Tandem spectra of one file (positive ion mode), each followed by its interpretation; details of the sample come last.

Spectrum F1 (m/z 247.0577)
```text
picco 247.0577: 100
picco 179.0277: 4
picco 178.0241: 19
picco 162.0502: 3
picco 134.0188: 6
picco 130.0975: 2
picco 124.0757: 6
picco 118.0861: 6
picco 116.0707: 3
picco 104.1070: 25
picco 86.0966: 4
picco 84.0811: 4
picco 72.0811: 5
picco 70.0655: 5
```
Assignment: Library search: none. No confident formula. Fragments with one fitting formula: 118.0861 C5H12NO2+, 116.0707 C5H10NO2+, 86.0966 C5H12N+, 84.0811 C5H10N+, 72.0811 C4H10N+, 70.0655 C4H8N+. Observed at 0.3 min.

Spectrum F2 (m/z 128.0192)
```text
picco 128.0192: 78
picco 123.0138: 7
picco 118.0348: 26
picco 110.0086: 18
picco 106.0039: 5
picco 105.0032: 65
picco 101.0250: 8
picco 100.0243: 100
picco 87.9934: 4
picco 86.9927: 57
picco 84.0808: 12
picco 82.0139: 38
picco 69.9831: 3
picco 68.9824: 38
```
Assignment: Probably not a sample metabolite as such: magnesium adduct ion, MgC3H6NO3+. Observed at 0.3 min.

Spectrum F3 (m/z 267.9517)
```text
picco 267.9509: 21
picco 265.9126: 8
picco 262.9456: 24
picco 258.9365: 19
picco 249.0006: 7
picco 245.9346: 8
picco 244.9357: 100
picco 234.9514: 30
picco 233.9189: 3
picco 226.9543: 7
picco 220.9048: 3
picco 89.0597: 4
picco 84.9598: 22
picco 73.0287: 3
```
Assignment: Likely inorganic or metal-containing ion. Observed at 0.2 min.

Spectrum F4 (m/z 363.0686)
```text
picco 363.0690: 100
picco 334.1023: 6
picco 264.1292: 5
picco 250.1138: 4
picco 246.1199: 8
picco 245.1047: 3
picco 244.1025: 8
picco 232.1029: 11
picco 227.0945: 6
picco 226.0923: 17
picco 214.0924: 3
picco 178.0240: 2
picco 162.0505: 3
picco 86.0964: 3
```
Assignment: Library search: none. No confident formula. Fragments with one fitting formula: 86.0964 C5H12N+. Observed at 0.3 min.

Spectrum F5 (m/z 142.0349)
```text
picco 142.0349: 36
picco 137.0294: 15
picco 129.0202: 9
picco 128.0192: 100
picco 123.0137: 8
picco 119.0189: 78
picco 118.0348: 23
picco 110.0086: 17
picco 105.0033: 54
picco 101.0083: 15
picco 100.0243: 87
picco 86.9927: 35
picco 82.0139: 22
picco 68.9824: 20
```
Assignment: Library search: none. No confident formula. Losses from the precursor: CH4O to 110.0086, C2H2O to 100.0243, C2H4O2 to 82.0139. Observed at 0.3 min.

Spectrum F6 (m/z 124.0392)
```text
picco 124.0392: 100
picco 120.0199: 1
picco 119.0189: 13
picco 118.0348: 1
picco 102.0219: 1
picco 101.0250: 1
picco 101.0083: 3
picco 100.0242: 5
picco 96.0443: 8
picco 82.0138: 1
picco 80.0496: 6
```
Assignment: Composition C6H6NO2+; not identified further. Observed at 0.3 min.

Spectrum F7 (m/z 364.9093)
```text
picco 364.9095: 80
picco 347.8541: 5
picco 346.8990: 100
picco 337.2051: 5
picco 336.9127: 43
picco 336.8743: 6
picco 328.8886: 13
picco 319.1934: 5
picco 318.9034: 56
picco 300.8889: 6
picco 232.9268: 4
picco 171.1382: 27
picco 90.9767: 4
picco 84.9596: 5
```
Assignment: Likely inorganic or metal-containing ion. Observed at 0.2 min.

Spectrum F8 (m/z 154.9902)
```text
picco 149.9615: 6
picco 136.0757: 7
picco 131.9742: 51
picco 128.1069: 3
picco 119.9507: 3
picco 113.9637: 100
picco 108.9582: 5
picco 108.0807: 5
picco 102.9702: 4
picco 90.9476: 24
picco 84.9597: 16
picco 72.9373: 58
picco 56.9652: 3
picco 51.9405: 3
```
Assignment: Likely inorganic or metal-containing ion. Observed at 0.2 min.

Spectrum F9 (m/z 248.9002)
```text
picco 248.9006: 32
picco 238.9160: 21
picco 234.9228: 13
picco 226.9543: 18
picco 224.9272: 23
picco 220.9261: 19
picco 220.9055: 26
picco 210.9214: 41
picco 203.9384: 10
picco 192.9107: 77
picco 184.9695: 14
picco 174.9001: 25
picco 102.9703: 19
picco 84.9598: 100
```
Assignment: Likely inorganic or metal-containing ion. Observed at 0.2 min.

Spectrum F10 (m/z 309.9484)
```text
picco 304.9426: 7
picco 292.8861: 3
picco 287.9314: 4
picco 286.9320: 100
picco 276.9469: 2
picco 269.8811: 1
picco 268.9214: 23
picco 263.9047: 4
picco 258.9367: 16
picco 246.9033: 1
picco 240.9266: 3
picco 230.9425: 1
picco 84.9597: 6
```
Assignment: Likely inorganic or metal-containing ion. Observed at 0.2 min.

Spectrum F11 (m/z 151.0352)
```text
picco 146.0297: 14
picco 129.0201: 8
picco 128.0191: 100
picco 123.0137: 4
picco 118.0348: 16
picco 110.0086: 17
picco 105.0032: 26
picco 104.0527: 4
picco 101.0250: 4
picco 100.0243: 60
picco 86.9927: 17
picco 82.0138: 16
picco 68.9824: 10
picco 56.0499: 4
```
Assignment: Probably not a sample metabolite as such: magnesium adduct ion, MgC5H7N2O2+. Observed at 0.3 min.

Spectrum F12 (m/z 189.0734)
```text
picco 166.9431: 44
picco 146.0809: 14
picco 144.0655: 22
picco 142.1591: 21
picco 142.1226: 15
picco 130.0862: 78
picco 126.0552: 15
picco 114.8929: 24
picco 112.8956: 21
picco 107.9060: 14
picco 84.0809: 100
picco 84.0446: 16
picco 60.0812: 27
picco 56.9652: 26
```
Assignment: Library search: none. No confident formula. Fragments with one fitting formula: 144.0655 C6H10NO3+, 84.0809 C5H10N+, 84.0446 C4H6NO+. Observed at 0.2 min.

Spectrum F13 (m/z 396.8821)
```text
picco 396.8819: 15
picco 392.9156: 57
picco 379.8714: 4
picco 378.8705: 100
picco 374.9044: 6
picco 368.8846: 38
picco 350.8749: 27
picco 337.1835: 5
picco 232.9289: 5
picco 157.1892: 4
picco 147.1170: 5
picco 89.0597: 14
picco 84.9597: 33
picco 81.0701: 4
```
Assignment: Likely inorganic or metal-containing ion. Observed at 0.2 min.

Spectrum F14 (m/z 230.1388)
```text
picco 230.1392: 19 "C11H20NO4+ precursor"
picco 212.0906: 30
picco 194.0810: 11
picco 184.1076: 16
picco 182.0811: 30 "C9H12NO3+ loss of C2H8O"
picco 172.0969: 13 "C8H14NO3+ loss of C3H6O"
picco 166.0861: 41 "C9H12NO2+ loss of C2H8O2"
picco 116.0707: 9 "C5H10NO2+ loss of C6H10O2"
picco 114.8931: 48
picco 114.0913: 11 "C6H12NO+ loss of C5H8O3"
picco 112.8957: 88
picco 100.0756: 100 "C5H10NO+ loss of C6H10O3"
picco 96.9217: 6
picco 70.0654: 16 "C4H8N+ loss of C7H12O4"
```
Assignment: C11H20NO4+; most likely C11H19NO4 as [M+H]+. No structure assigned. Observed at 0.3 min.

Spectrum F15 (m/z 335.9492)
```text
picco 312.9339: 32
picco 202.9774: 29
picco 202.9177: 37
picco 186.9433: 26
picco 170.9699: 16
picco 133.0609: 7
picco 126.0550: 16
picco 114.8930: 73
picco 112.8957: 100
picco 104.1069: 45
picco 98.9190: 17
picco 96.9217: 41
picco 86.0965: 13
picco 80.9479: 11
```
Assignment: Likely inorganic or metal-containing ion. Observed at 0.2 min.

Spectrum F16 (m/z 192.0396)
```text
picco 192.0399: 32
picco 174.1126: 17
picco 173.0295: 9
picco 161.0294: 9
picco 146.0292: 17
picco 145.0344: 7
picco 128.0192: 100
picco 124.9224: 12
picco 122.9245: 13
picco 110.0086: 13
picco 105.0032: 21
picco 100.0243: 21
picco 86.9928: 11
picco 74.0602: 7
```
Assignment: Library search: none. No confident formula. Observed at 0.3 min.

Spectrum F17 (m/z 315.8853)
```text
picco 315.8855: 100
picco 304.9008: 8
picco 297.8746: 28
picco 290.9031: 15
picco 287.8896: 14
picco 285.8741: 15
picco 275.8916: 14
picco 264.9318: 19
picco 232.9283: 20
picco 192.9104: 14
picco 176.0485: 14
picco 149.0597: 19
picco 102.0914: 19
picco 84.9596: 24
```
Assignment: Likely inorganic or metal-containing ion. This scan alone may not settle the call. Observed at 0.2 min.

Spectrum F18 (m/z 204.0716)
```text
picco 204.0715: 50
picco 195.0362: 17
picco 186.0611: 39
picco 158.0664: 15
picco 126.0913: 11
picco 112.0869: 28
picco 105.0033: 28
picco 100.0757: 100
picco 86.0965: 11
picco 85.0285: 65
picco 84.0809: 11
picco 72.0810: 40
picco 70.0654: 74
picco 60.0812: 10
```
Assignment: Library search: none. No confident formula. Losses from the precursor: H2O to 186.0611, CH2O2 to 158.0664. Observed at 0.3 min.

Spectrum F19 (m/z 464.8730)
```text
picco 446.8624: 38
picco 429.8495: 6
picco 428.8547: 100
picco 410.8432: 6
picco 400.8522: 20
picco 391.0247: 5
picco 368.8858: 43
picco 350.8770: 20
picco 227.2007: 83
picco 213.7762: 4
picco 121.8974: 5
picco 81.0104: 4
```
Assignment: Likely inorganic or metal-containing ion. Observed at 0.2 min.

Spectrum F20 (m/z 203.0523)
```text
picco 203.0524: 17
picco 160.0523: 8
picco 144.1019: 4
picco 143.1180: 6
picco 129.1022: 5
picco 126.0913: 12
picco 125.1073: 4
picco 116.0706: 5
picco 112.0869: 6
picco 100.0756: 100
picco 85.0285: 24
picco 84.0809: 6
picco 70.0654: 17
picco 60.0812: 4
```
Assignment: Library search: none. No confident formula. Observed at 0.3 min.

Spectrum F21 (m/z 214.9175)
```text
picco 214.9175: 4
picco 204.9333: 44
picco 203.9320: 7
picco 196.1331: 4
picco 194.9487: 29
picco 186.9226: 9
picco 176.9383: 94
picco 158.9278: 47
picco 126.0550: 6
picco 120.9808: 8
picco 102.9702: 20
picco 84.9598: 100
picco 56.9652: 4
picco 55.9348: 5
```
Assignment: Likely inorganic or metal-containing ion. Observed at 0.2 min.

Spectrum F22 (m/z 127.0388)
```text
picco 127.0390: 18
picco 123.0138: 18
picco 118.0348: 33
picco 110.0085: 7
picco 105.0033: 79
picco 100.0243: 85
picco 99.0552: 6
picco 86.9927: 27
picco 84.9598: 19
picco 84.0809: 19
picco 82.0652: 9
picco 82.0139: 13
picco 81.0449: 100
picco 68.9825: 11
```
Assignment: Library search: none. No confident formula. Fragments with one fitting formula: 81.0449 C4H5N2+. Observed at 0.3 min.

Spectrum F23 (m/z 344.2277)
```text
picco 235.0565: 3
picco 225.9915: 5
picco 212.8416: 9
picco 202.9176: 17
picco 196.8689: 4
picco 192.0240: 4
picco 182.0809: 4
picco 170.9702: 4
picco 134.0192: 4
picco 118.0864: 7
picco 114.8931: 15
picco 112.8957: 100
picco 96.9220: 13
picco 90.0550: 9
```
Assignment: Tentative composition C14H34NO8+. This scan alone may not settle the call. Much of the strong signal is not assigned to this ion. Observed at 0.2 min.

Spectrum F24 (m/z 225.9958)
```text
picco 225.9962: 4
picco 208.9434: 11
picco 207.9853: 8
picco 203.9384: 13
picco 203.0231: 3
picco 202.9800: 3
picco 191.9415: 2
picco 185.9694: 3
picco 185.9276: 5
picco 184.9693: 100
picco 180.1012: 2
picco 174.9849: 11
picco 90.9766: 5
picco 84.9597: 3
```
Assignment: Likely inorganic or metal-containing ion. Observed at 0.2 min.

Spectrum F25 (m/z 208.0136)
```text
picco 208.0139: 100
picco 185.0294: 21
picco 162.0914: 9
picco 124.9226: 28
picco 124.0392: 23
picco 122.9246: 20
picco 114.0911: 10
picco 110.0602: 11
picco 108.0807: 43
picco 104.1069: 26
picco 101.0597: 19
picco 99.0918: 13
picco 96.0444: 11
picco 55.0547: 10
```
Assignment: Likely inorganic or metal-containing ion. This scan alone may not settle the call. Observed at 0.3 min.

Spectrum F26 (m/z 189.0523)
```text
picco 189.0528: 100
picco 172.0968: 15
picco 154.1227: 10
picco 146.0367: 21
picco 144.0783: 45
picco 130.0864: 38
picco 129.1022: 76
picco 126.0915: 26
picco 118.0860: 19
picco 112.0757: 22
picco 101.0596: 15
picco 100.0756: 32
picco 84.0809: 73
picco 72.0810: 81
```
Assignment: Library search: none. No confident formula. Fragments with one fitting formula: 112.0757 C6H10NO+, 84.0809 C5H10N+, 72.0810 C4H10N+. Observed at 0.3 min.

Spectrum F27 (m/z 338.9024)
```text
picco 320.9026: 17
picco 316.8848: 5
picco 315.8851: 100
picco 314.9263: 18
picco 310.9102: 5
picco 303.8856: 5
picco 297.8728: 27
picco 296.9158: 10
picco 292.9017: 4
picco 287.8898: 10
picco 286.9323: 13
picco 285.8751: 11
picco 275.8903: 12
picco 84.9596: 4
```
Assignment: Likely inorganic or metal-containing ion. Observed at 0.2 min.

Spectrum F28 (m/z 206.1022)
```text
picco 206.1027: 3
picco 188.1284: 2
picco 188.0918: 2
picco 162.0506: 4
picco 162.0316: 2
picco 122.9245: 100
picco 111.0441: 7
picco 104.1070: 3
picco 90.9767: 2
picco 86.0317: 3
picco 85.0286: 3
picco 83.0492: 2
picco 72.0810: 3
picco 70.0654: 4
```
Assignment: Composition C8H16NO5+; not identified further. This scan alone may not settle the call. Much of the strong signal is not assigned to this ion. Observed at 0.3 min.

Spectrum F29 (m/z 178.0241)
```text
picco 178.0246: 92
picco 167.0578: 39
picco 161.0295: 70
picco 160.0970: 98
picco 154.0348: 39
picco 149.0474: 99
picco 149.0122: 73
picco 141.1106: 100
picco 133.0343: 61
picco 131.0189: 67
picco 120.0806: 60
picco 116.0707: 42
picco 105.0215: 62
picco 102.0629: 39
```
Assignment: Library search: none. No confident formula. Observed at 0.3 min.

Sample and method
Species: Homo sapiens
Acquired on: Q Exactive
Study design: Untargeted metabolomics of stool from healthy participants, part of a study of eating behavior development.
Material: stool
Method: C18 RP-UHPLC, Q Exactive, positive mode
Extract: ethanol-water (9:1)
Clinical group: healthy
Title: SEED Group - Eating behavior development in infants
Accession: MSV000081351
